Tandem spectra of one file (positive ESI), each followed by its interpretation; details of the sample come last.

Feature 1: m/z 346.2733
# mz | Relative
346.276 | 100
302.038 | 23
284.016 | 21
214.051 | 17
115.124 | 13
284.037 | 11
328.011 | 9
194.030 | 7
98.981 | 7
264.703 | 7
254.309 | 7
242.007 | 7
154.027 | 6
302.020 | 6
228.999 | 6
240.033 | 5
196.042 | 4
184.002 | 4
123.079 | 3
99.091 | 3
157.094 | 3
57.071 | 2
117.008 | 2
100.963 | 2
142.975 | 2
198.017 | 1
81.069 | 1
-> Tentative composition C22H36NO2+. tR 99 s.

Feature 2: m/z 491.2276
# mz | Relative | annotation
435.168 | 100 | C19H33O7P2+
229.001 | 44 | C5H11O6P2+
491.234 | 26 | C23H41O7P2+ (precursor)
183.039 | 21 | 
379.107 | 11 | C15H25O7P2+
165.030 | 11 | C5H10O4P+
-> Tentative composition C23H41O7P2+. Class: Benzene and substituted derivatives. tR 110 s.

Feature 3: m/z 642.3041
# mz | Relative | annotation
642.304 | 100 | C38H44NO8+ (precursor)
582.287 | 29 | C36H40NO6+
343.193 | 11 | 
526.258 | 10 | C33H36NO5+
479.191 | 5 | 
523.210 | 4 | C33H31O6+
104.108 | 3 | C5H14NO+
463.193 | 2 | C31H27O4+
542.301 | 2 | 
300.054 | 2 | 
526.319 | 2 | 
501.238 | 1 | 
339.116 | 1 | C27H15+
-> Tentative composition C38H44NO8+. This ion alone may not settle the call. tR 78 s.

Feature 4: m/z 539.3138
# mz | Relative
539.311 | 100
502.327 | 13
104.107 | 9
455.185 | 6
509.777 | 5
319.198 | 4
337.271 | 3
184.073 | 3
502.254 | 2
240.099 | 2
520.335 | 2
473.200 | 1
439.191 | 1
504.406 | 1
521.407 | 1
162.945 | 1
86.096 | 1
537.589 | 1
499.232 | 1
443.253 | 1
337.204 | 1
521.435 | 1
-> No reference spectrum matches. No confident formula. Small ions: 104.107 C5H14NO+, 86.096 C5H12N+. tR 79 s.

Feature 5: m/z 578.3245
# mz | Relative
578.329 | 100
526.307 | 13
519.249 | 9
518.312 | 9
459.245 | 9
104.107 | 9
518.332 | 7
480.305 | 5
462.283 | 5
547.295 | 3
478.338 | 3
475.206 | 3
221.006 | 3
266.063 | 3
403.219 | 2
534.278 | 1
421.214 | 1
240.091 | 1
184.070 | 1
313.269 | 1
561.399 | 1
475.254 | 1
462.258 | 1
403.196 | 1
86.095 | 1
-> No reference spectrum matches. No confident formula. Losses from the precursor: C3H9N to 519.249. Small ions: 104.107 C5H14NO+. tR 100 s.

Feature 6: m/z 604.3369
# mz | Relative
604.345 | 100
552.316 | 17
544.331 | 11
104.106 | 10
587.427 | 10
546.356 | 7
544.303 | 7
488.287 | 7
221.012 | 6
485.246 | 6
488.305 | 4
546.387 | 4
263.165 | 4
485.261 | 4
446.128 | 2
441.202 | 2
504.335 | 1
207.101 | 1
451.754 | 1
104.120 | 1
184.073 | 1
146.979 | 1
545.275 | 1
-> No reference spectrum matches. No confident formula. Small ions: 104.120 C4H14N3+, 104.106 C5H14NO+. tR 108 s.

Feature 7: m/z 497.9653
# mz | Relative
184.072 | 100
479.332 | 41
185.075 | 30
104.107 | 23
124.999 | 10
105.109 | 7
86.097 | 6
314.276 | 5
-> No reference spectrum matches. No confident formula. Small ions: 104.107 C5H14NO+, 86.097 C5H12N+. tR 99 s.

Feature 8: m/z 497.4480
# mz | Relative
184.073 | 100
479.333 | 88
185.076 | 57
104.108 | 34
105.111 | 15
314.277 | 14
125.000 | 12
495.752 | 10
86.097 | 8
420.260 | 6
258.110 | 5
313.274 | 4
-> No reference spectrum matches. No confident formula. Small ions: 104.108 C5H14NO+, 86.097 C5H12N+. tR 97 s.

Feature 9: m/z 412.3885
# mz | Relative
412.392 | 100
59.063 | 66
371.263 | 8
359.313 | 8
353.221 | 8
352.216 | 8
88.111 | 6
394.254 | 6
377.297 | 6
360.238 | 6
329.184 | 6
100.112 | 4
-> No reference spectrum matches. No confident formula. Small ions: 100.112 C6H14N+, 88.111 C5H14N+. tR 122 s.

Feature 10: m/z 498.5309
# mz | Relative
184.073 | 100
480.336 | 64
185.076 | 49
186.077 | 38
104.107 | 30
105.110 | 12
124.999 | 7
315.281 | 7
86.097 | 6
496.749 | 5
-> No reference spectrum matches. No confident formula. Small ions: 104.107 C5H14NO+, 86.097 C5H12N+. tR 97 s.

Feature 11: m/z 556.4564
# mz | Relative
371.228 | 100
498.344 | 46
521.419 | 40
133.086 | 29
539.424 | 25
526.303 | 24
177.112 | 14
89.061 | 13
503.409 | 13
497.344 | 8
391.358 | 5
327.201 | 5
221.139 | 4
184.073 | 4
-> Tentative composition C32H62NO6+. This ion alone may not settle the call. tR 92 s.

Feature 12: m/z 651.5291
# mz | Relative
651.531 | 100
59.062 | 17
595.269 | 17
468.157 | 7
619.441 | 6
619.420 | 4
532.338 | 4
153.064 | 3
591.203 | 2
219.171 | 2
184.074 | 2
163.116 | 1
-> The ion is C38H71N2O6+. This ion alone may not settle the call. tR 116 s.

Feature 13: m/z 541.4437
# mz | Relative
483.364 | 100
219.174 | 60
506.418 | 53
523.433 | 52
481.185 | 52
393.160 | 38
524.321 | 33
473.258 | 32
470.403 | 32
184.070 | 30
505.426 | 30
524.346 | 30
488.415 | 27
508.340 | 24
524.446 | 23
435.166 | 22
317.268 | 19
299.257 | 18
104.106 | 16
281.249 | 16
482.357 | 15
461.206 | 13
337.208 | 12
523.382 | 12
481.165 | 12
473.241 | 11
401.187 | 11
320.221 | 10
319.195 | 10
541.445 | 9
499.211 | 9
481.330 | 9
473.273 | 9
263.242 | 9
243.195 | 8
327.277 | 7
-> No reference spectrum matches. No confident formula. Losses from the precursor: H2O to 523.433, 2 H2O to 505.426. tR 118 s.

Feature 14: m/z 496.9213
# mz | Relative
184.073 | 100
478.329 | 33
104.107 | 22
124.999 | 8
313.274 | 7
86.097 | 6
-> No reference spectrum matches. No confident formula. Small ions: 104.107 C5H14NO+, 86.097 C5H12N+. tR 99 s.

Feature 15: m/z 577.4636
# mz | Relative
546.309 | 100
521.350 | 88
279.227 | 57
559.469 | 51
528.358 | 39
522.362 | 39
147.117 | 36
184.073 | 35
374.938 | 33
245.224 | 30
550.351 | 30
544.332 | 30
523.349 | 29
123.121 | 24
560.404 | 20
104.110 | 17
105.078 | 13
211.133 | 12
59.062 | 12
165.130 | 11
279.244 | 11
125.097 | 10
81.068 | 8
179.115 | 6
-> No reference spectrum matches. No confident formula. Small ions: 147.117 C11H15+, 125.097 C8H13O+. tR 108 s.

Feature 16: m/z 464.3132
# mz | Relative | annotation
464.313 | 100 | C23H47NO6P+ (precursor)
292.298 | 28 | 
310.309 | 21 | C20H40NO+
446.304 | 16 | C23H45NO5P+
447.340 | 10 | 
390.275 | 6 | C20H41NO4P+
88.113 | 6 | C5H14N+
345.212 | 4 | 
155.011 | 3 | C3H8O5P+
223.170 | 3 | C14H23O2+
383.338 | 2 | 
-> The ion is C23H47NO6P+. Class: Glycerophospholipids. tR 130 s.

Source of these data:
Run type: pooled QC
Method: positive mode
Project: Metabolomics Workbench ST000699 - GNPS - Human vitreous amino acid & lipid analysis
